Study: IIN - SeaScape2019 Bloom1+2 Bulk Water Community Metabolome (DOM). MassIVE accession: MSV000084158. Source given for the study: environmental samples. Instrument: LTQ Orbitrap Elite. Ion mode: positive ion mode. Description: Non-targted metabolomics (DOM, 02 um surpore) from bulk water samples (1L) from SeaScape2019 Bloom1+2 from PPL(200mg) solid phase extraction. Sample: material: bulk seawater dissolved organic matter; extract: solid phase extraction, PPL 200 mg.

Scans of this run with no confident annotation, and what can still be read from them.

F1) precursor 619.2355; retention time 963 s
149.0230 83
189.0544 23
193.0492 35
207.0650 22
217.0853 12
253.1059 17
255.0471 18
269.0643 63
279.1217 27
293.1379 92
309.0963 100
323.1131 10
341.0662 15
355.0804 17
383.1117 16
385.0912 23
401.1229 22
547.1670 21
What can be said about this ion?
Tentative composition C31H39O13+.
Peak assignments: 149.0230 C8H5O3+ | 189.0544 C11H9O3+ | 193.0492 C10H9O4+ | 207.0650 C11H11O4+ | 217.0853 C13H13O3+ | 253.1059 C13H17O5+ | 269.0643 C12H13O7+ | 279.1217 C15H19O5+ | 293.1379 C16H21O5+ | 309.0963 C15H17O7+ | 355.0804 C19H15O7+ | 383.1117 C21H19O7+ | 385.0912 C20H17O8+ | 401.1229 C21H21O8+

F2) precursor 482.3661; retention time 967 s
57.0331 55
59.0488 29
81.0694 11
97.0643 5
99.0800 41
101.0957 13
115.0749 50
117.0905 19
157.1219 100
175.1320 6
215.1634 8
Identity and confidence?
Ion C24H52NO8+, likely [M+NH4]+ of C24H48O8; structure open.
Chance of each structure for C24H48O8 [M+NH4]+: C=CCOCC(C)OCC(C)OCC(C)OCC(C)OCC(C)OCC(C)OCC(C)O (in silico), p=22% | not listed, p=78%
Peak assignments: 57.0331 C3H5O+ | 59.0488 C3H7O+ | 81.0694 C6H9+ | 97.0643 C6H9O+ | 99.0800 C6H11O+ | 101.0957 C6H13O+ | 115.0749 C6H11O2+ | 117.0905 C6H13O2+ | 157.1219 C9H17O2+ | 175.1320 C9H19O3+ | 215.1634 C12H23O3+

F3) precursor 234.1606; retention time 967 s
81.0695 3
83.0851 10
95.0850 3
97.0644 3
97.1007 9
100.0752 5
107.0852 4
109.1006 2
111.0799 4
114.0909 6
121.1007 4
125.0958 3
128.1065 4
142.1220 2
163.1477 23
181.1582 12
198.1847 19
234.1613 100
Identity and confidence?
Tentative composition C12H25ClNO+.
Peak assignments: 81.0695 C6H9+ (C6H16ClNO lost) | 83.0851 C6H11+ (C6H14ClNO lost) | 95.0850 C7H11+ (C5H14ClNO lost) | 97.0644 C6H9O+ (C6H16ClN lost) | 97.1007 C7H13+ (C5H12ClNO lost) | 100.0752 C5H10NO+ (C7H15Cl lost) | 107.0852 C8H11+ (C4H14ClNO lost) | 109.1006 C8H13+ (C4H12ClNO lost) | 111.0799 C7H11O+ (C5H14ClN lost) | 114.0909 C6H12NO+ (C6H13Cl lost) | 121.1007 C9H13+ (C3H12ClNO lost) | 125.0958 C8H13O+ (C4H12ClN lost) | 128.1065 C7H14NO+ (C5H11Cl lost) | 142.1220 C8H16NO+ (C4H9Cl lost) | 198.1847 C12H24NO+ (HCl lost) | 234.1613 precursor

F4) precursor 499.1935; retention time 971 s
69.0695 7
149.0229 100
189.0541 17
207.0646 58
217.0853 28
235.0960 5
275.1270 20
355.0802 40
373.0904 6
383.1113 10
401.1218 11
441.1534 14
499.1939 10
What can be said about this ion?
Ion C27H31O9+, likely [M+H]+ of C27H30O9; structure open.
Peak assignments: 69.0695 C5H9+ | 149.0229 C8H5O3+ | 189.0541 C11H9O3+ | 207.0646 C11H11O4+ | 217.0853 C13H13O3+ | 235.0960 C13H15O4+ | 275.1270 C16H19O4+ | 355.0802 C19H15O7+ (C8H16O2 lost) | 373.0904 C19H17O8+ (C8H14O lost) | 383.1113 C21H19O7+ (C6H12O2 lost) | 401.1218 C21H21O8+ (C6H10O lost) | 441.1534 C24H25O8+ (C3H6O lost) | 499.1939 precursor

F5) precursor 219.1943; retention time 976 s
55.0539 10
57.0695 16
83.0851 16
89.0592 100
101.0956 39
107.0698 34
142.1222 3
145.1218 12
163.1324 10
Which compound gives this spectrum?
Likely 1-[2-(2-butoxyethoxy)ethoxy]butane, CCCCOCCOCCOCCCC (C12H26O3, [M+H]+). Likely class: Organooxygen compounds.
Chance of each structure for C12H26O3 [M+H]+: 1-[2-(2-butoxyethoxy)ethoxy]butane, CCCCOCCOCCOCCCC, p=72% | not listed, p=28%
Peak assignments: 55.0539 C4H7+ (C8H20O3 lost) | 57.0695 C4H9+ (piece *CCCC) | 83.0851 C6H11+ (C6H16O3 lost) | 101.0956 C6H13O+ (piece *CCOCCCC) | 107.0698 C4H11O3+ (C8H16 lost) | 145.1218 C8H17O2+ (piece *CCOCCOCCCC) | 163.1324 C8H19O3+ (piece *OCCOCCOCCCC)

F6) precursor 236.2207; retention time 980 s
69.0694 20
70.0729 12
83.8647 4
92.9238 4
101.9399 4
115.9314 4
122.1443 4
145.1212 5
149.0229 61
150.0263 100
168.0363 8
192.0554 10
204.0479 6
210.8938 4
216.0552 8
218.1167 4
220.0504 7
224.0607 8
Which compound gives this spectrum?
Tentative composition C12H30NO3+. A better scan would help confirm this.

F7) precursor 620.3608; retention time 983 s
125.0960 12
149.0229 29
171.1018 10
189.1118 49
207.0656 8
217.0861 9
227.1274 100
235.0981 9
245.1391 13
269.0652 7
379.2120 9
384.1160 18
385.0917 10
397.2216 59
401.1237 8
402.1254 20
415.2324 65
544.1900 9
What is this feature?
Tentative composition C30H54NO12+.
Peak assignments: 125.0960 C8H13O+ | 149.0229 C8H5O3+ | 171.1018 C9H15O3+ | 189.1118 C9H17O4+ | 207.0656 C11H11O4+ | 217.0861 C13H13O3+ | 227.1274 C12H19O4+ | 269.0652 C12H13O7+ | 397.2216 C21H33O7+ | 415.2324 C21H35O8+

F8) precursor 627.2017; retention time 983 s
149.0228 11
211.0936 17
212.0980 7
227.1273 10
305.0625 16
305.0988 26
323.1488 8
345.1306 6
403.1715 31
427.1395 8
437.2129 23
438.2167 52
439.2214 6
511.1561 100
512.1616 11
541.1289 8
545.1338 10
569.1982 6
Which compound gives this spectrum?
Tentative composition C30H36NaO13+.
Peak assignments: 149.0228 C8H5O3+ | 211.0936 C9H16NaO4+ | 227.1273 C12H19O4+ | 305.0625 C13H14NaO7+ | 305.0988 C14H18NaO6+ | 323.1488 C17H23O6+ | 345.1306 C17H22NaO6+ | 403.1715 C20H28NaO7+ | 511.1561 C25H28NaO10+ (C5H8O3 lost) | 541.1289 C25H26NaO12+ (C5H10O lost) | 569.1982 C28H34NaO11+ (C2H2O2 lost)

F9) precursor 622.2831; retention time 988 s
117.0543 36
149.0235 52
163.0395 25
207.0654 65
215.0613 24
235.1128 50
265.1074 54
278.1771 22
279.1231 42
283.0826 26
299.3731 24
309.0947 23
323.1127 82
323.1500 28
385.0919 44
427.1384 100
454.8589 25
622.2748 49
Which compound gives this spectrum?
Composition C31H44NO12+; not identified further. A better scan would help confirm this.

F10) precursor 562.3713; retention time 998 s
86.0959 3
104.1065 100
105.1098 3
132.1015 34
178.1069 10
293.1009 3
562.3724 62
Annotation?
Tentatively LDGCC 22:6, CCC=CCC=CCC=CCC=CCC=CCC=CCCC(=O)OCC(O)COC(OCC[N+](C)(C)C)C(=O)[O-] or a related isomer (C32H51NO7, [M+H]+).
Chance of each structure for C32H51NO7 [M+H]+: LDGCC 22:6, CCC=CCC=CCC=CCC=CCC=CCC=CCCC(=O)OCC(O)COC(OCC[N+](C)(C)C)C(=O)[O-], p=65% | CCC=CCC=CCC=CCC=CCC=CCC=CCCC(=O)OC(CO)COC(OCC[N+](C)(C)C)C(=O)[O-] (in silico), p=3% | not listed, p=32%
Peak assignments: 104.1065 C5H14NO+ | 132.1015 C6H14NO2+ | 178.1069 C7H16NO4+ | 562.3724 precursor

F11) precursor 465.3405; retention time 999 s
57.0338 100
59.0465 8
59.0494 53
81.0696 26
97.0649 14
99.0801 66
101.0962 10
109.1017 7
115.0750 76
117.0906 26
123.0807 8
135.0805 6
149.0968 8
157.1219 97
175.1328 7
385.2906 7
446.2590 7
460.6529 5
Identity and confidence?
Tentative composition C24H49O8+. Likely class: Organooxygen compounds.
Peak assignments: 57.0338 C3H5O+ | 59.0494 C3H7O+ | 81.0696 C6H9+ | 97.0649 C6H9O+ | 99.0801 C6H11O+ | 101.0962 C6H13O+ | 109.1017 C8H13+ | 115.0750 C6H11O2+ | 117.0906 C6H13O2+ | 123.0807 C8H11O+ | 135.0805 C9H11O+ | 157.1219 C9H17O2+ | 175.1328 C9H19O3+

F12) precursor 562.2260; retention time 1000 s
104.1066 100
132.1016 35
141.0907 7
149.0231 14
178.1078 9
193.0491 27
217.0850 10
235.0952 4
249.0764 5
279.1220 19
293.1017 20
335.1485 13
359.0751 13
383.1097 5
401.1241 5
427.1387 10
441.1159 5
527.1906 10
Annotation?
Tentative composition C28H36NO11+.
Peak assignments: 141.0907 C8H13O2+ | 149.0231 C8H5O3+ | 178.1078 C7H16NO4+ | 193.0491 C10H9O4+ | 217.0850 C13H13O3+ | 235.0952 C13H15O4+ | 279.1220 C15H19O5+ | 293.1017 C15H17O6+ | 335.1485 C18H23O6+ | 359.0751 C18H15O8+ | 427.1387 C23H23O8+ (C5H13NO3 lost) | 527.1906 C28H31O10+ (H2O + NH3 lost)

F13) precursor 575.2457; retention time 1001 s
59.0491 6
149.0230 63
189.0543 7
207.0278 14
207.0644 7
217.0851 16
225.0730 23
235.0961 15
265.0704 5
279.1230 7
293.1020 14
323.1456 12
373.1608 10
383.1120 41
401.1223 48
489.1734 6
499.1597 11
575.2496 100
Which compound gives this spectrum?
Tentative composition C30H39O11+. Another ion of the same compound would help confirm this.
Peak assignments: 59.0491 C3H7O+ | 149.0230 C8H5O3+ | 189.0543 C11H9O3+ | 207.0278 C10H7O5+ | 207.0644 C11H11O4+ | 217.0851 C13H13O3+ | 235.0961 C13H15O4+ | 265.0704 C13H13O6+ | 293.1020 C15H17O6+ | 383.1120 C21H19O7+ (C9H20O4 lost) | 401.1223 C21H21O8+ (C9H18O3 lost) | 489.1734 C25H29O10+ (C5H10O lost) | 575.2496 precursor

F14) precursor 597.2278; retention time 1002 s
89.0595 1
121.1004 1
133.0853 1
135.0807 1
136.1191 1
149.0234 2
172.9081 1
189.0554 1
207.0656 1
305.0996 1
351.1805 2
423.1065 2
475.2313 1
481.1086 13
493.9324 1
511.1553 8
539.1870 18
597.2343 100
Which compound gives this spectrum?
Fragments with one fitting formula: 133.0853 C6H13O3+, 89.0595 C4H9O2+.

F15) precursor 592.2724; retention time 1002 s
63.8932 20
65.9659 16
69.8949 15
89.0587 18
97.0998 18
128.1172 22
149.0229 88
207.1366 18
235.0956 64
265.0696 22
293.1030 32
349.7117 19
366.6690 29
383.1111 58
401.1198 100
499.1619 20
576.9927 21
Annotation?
Tentative composition C30H42NO11+.

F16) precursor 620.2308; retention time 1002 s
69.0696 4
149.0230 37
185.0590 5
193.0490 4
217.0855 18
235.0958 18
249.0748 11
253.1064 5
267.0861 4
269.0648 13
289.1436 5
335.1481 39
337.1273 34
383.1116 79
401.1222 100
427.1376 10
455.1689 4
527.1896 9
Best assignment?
Ion C30H38NO13+, likely [M+NH4]+ of C30H34O13; structure open.
Peak assignments: 149.0230 C8H5O3+ | 185.0590 C12H9O2+ | 193.0490 C10H9O4+ | 217.0855 C13H13O3+ | 235.0958 C13H15O4+ | 249.0748 C13H13O5+ | 253.1064 C13H17O5+ | 267.0861 C13H15O6+ | 269.0648 C12H13O7+ | 289.1436 C17H21O4+ | 335.1481 C18H23O6+ | 337.1273 C17H21O7+ | 383.1116 C21H19O7+ | 401.1222 C21H21O8+ | 427.1376 C23H23O8+ (C7H15NO5 lost) | 455.1689 C25H27O8+ (C5H11NO5 lost) | 527.1896 C28H31O10+ (C2H7NO3 lost)

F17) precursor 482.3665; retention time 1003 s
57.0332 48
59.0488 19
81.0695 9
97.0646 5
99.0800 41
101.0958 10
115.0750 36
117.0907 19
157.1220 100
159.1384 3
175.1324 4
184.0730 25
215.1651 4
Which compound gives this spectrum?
Ion C24H52NO8+, likely [M+NH4]+ of C24H48O8; structure open. Likely class: Organooxygen compounds.
Chance of each structure for C24H48O8 [M+NH4]+: C=CCOCC(C)OCC(C)OCC(C)OCC(C)OCC(C)OCC(C)OCC(C)O (in silico), p=22% | not listed, p=78%
Peak assignments: 57.0332 C3H5O+ | 59.0488 C3H7O+ | 81.0695 C6H9+ | 97.0646 C6H9O+ | 99.0800 C6H11O+ | 101.0958 C6H13O+ | 115.0750 C6H11O2+ | 117.0907 C6H13O2+ | 157.1220 C9H17O2+ | 175.1324 C9H19O3+ | 184.0730 C9H12O4+•

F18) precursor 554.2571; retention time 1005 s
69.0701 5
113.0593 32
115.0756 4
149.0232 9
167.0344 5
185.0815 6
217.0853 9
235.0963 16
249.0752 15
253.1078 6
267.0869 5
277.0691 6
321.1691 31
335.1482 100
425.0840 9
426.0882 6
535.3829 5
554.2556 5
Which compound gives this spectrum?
Ion C27H40NO11+, likely [M+NH4]+ of C27H36O11; structure open.
Peak assignments: 69.0701 C5H9+ | 113.0593 C6H9O2+ | 149.0232 C8H5O3+ | 217.0853 C13H13O3+ | 235.0963 C13H15O4+ | 249.0752 C13H13O5+ | 277.0691 C14H13O6+ | 321.1691 C18H25O5+ | 335.1482 C18H23O6+ | 554.2556 precursor

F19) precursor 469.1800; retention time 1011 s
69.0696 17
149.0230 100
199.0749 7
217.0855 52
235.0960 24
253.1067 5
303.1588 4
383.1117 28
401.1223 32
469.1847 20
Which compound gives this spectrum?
Fragments with one fitting formula: 69.0696 C5H9+. Ranked ion formulas (unconfirmed): C21H29N2O10+, score 0.44.

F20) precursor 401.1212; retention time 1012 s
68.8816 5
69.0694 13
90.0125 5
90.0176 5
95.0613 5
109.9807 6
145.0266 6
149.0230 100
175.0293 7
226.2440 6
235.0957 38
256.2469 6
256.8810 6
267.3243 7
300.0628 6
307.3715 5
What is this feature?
Tentative composition C21H21O8+. A better scan would help confirm this.
Peak assignments: 69.0694 C5H9+ | 149.0230 C8H5O3+ | 235.0957 C13H15O4+ (C8H6O4 lost)

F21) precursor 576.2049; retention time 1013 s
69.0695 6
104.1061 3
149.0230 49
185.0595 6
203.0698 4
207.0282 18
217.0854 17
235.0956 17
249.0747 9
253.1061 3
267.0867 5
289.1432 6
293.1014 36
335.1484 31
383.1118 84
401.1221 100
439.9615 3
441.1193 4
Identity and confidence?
Ion C28H34NO12+, likely [M+NH4]+ of C28H30O12; structure open.
Peak assignments: 69.0695 C5H9+ | 149.0230 C8H5O3+ | 185.0595 C12H9O2+ | 203.0698 C12H11O3+ | 207.0282 C10H7O5+ | 217.0854 C13H13O3+ | 235.0956 C13H15O4+ | 249.0747 C13H13O5+ | 289.1432 C17H21O4+ | 293.1014 C15H17O6+ | 335.1484 C18H23O6+ | 383.1118 C21H19O7+ (C7H15NO5 lost) | 401.1221 C21H21O8+ (C7H13NO4 lost)

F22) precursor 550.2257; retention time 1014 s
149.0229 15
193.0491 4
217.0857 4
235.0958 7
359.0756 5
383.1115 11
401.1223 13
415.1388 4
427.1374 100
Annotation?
Ion C27H36NO11+, likely [M+NH4]+ of C27H32O11; structure open. Much of the strong signal is not assigned to this ion.

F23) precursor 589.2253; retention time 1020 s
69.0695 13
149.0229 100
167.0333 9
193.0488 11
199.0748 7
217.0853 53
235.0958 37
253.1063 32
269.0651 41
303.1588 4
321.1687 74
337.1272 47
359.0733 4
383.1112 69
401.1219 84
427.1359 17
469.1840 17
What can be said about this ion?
Ion C30H37O12+, likely [M+H]+ of C30H36O12; structure open.
Peak assignments: 69.0695 C5H9+ | 149.0229 C8H5O3+ | 167.0333 C8H7O4+ | 193.0488 C10H9O4+ | 199.0748 C13H11O2+ | 217.0853 C13H13O3+ | 235.0958 C13H15O4+ | 253.1063 C13H17O5+ | 269.0651 C12H13O7+ | 321.1687 C18H25O5+ | 337.1272 C17H21O7+ | 383.1112 C21H19O7+ | 401.1219 C21H21O8+ (C9H16O4 lost) | 469.1840 C26H29O8+ (C4H8O4 lost)

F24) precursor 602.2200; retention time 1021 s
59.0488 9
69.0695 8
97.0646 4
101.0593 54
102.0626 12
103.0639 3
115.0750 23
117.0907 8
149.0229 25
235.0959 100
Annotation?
Ion C30H36NO12+, likely [M+NH4]+ of C30H32O12; structure open. Likely class: Carboxylic acids and derivatives. A better scan would help confirm this.
Chance of each structure for C30H32O12 [M+NH4]+: CC(C)(COC(=O)C=CC(=O)O)COC(=O)c1ccc(C(=O)OCC(C)(C)COC(=O)c2ccc(C(=O)O)cc2)cc1 (in silico), p=10% | not listed, p=90%
Peak assignments: 59.0488 C3H7O+ | 69.0695 C5H9+ | 101.0593 C5H9O2+ | 115.0750 C6H11O2+ | 117.0907 C6H13O2+ | 149.0229 C8H5O3+ | 235.0959 C13H15O4+

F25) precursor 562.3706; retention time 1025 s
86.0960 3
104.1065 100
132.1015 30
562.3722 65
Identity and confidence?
Tentatively LDGCC 22:6, CCC=CCC=CCC=CCC=CCC=CCC=CCCC(=O)OCC(O)COC(OCC[N+](C)(C)C)C(=O)[O-] or a related isomer (C32H51NO7, [M+H]+). Likely class: Glycerolipids.
Chance of each structure for C32H51NO7 [M+H]+: LDGCC 22:6, CCC=CCC=CCC=CCC=CCC=CCC=CCCC(=O)OCC(O)COC(OCC[N+](C)(C)C)C(=O)[O-], p=67% | CCC=CCC=CCC=CCC=CCC=CCC=CCCC(=O)OC(CO)COC(OCC[N+](C)(C)C)C(=O)[O-] (in silico), p=3% | not listed, p=30%
Peak assignments: 104.1065 C5H14NO+ | 132.1015 C6H14NO2+ | 562.3722 precursor
